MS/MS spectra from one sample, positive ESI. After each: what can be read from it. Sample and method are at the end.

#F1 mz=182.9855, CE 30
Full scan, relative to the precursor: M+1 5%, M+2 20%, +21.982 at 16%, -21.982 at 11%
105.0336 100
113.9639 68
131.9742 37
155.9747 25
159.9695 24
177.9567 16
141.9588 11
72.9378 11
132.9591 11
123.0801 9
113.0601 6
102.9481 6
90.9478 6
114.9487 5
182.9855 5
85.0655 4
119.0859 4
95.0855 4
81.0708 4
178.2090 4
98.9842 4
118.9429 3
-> Mass differences fit HCN to 155.9747. Formula: undetermined. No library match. Retention time: 7.2 min.

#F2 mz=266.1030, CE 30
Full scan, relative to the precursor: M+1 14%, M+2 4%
120.0809 100 C8H10N+ phenylalanine immonium
166.0864 26 C9H12NO2+ (piece *NC(Cc1ccccc1)C(=O)O)
202.0864 24 C12H12NO2+ (loss of CH2O2 + H2O)
101.0234 18 C4H5O3+ (piece *C(=O)CCC(=O)O)
100.0759 10 C5H10NO+ (loss of C8H6O4)
220.0978 10 C12H14NO3+ (loss of CH2O2)
248.0919 7 C13H14NO4+ (loss of H2O)
73.0292 7 C3H5O2+ (loss of C10H11NO3)
177.0548 7 C10H9O3+ (loss of C3H7NO2)
121.0847 4
131.0496 4
103.0541 3
130.9660 3
64.8856 3
-> [M+H]+ of C13H15NO5, probably N-succinyl-phenylalanine, O=C(O)CCC(=O)NC(Cc1ccccc1)C(=O)O. Retention time: 7.0 min.
Candidates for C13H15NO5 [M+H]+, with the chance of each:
  N-succinyl-phenylalanine, O=C(O)CCC(=O)NC(Cc1ccccc1)C(=O)O: 74%
  not listed: 26%

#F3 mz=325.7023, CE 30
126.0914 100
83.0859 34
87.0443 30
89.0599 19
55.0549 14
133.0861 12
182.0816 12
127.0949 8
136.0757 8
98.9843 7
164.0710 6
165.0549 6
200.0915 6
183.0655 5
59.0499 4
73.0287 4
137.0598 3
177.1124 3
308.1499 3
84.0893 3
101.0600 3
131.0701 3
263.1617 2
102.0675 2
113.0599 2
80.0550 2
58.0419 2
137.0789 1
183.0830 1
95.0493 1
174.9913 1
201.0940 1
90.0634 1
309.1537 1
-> Small ions: 89.0599 C4H9O2+, 87.0443 C4H7O2+, 83.0859 C6H11+, 55.0549 C4H7+. Formula: undetermined. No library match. The spectrum may be mixed. Retention time: 7.1 min.

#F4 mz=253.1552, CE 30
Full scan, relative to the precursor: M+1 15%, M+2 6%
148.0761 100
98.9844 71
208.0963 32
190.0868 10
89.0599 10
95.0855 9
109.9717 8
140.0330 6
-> Mass differences fit C2H7N to 208.0963. Small ions: 95.0855 C7H11+, 89.0599 C4H9O2+. Formula: undetermined. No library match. Retention time: 7.0 min.

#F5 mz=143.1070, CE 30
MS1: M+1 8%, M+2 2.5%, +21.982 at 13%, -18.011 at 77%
85.0650 100 C5H9O+ (loss of C3H6O)
69.0342 25 C4H5O+ (loss of C4H10O)
120.0245 20
67.0553 15
67.9754 15
69.0703 13 C5H9+ (loss of C3H6O2)
83.9532 12
-> Ion formula probably C8H15O2+. Retention time: 7.0 min.

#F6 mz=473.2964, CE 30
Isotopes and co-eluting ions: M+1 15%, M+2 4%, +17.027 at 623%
89.0599 100 C4H9O2+
133.0862 56
177.1125 20 C8H17O4+
87.0443 16 C4H7O2+
415.2543 6 C18H39O10+ (loss of C3H6O)
59.0500 6 C3H7O+
473.2949 5 C21H45O11+ (precursor)
327.0872 5
73.0290 5 C3H5O2+
86.0966 4
131.0702 4
130.0866 3
191.1283 3
175.0963 3
283.1750 3
411.9672 3
59.0527 3
257.7848 3
86.0610 2
-> Ion C21H45O11+, likely [M+H]+ of C21H44O11; structure open. Retention time: 7.0 min.
Candidates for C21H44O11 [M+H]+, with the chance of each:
  COCCOCCOCCOCCOCCOCCOCCOCCOCCOCCO: 30%
  CC(O)COCCOCCOCCOCCOCCOCCOCCOCCOCCO: 9%
  OCCCOCCOCCOCCOCCOCCOCCOCCOCCOCCO (in silico): 6%
  not listed: 55%

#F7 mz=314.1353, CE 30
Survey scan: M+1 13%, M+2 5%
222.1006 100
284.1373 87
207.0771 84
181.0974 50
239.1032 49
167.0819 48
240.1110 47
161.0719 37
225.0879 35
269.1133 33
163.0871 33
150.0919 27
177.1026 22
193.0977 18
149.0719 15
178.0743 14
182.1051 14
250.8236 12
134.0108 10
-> Mass differences fit CH3NO to 269.1133, C2H5NO2 to 239.1032. Small ions: 167.0819 C8H11N2O2+, 150.0919 C9H12NO+. Formula candidates: C11H25NO7P+ (57% of fragment height). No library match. Retention time: 6.9 min.

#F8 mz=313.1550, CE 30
120.0809 100 C8H10N+ (loss of C10H11NO3)
89.0599 40
133.0861 17
73.0289 10 C3H5O2+
313.1555 9 C18H21N2O3+ (precursor)
166.0863 7 C9H12NO2+ (loss of C9H9NO)
235.1083 6 C12H15N2O3+ (loss of C6H6)
295.1301 6
121.0843 4
177.1126 4
80.0549 4
102.0674 4
296.1832 4
237.1244 3
58.0421 3
90.0634 2
87.0444 2
199.1261 2
189.1026 2
123.0440 2
267.0786 2
283.1287 2
239.0820 2
155.0991 2
249.1258 2
172.7944 2
211.0718 1
277.9773 1
164.8424 1
128.9043 1
-> Likely Phe-Phe, NC(Cc1ccccc1)C(=O)NC(Cc1ccccc1)C(=O)O or a close isomer (C18H20N2O3, [M+H]+). Class: Carboxylic acids and derivatives. The spectrum may be mixed. Retention time: 7.1 min.
Candidates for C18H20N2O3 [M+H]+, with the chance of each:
  Phe-Phe, NC(Cc1ccccc1)C(=O)NC(Cc1ccccc1)C(=O)O: 89%
  not listed: 11%

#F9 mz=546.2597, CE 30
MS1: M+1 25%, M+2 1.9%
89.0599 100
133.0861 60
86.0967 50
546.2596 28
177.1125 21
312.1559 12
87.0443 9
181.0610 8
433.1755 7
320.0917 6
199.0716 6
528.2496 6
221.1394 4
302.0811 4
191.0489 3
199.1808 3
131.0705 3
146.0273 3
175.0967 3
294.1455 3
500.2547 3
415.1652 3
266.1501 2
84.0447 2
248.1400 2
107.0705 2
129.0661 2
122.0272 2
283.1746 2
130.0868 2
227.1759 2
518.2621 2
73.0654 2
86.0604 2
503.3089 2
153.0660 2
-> Small ions: 89.0599 C4H9O2+, 87.0443 C4H7O2+, 86.0967 C5H12N+. Formula: undetermined. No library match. Retention time: 6.9 min.

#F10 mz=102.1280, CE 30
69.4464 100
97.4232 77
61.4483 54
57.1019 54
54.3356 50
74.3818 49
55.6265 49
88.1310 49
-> Ion formula probably C6H16N+. This scan alone may not settle the call. Much of the strong signal is not assigned to this ion. The spectrum may be mixed. Retention time: 7.1 min.

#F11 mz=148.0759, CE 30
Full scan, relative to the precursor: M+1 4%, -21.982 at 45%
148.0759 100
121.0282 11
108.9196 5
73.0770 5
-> The ion is C9H10NO+. Possibly formed in the source. Retention time: 7.0 min.

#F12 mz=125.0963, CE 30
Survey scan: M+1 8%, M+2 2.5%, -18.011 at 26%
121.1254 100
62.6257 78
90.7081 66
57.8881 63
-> Ion formula probably C8H13O+. Possibly formed in the source. Much of the strong signal is not assigned to this ion. Retention time: 7.1 min.

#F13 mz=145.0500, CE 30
99.0441 100 C5H7O2+ (loss of CH2O2)
121.9663 60
71.0499 57 C4H7O+ (loss of C2H2O3)
127.1122 27
74.0884 22
127.0399 21 C6H7O3+ (loss of H2O)
85.0284 21 C4H5O2+ (loss of C2H4O2)
111.9102 21
139.8430 20
-> The ion is C6H9O4+. This scan alone may not settle the call. The spectrum may be mixed. Retention time: 6.9 min.

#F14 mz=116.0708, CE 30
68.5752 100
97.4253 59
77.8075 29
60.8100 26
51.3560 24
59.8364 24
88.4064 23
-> Ion formula probably C5H10NO2+. This scan alone may not settle the call. Much of the strong signal is not assigned to this ion. The spectrum may be mixed. Retention time: 7.1 min.

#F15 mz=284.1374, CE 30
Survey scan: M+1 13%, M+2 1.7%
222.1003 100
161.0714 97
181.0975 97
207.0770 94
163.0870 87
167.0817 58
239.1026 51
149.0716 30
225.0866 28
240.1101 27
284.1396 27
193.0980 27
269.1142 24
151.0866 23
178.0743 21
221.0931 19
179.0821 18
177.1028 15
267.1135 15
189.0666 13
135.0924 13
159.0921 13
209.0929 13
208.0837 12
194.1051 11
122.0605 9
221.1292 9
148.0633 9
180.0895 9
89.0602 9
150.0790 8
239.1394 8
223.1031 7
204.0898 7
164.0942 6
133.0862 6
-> Small ions: 167.0817 C8H11N2O2+, 159.0921 C10H11N2+, 151.0866 C8H11N2O+, 122.0605 C7H8NO+, 89.0602 C4H9O2+. Formula: undetermined. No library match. Retention time: 6.9 min.

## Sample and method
Acquired on: Thermo Scientific Q Exactive Plus
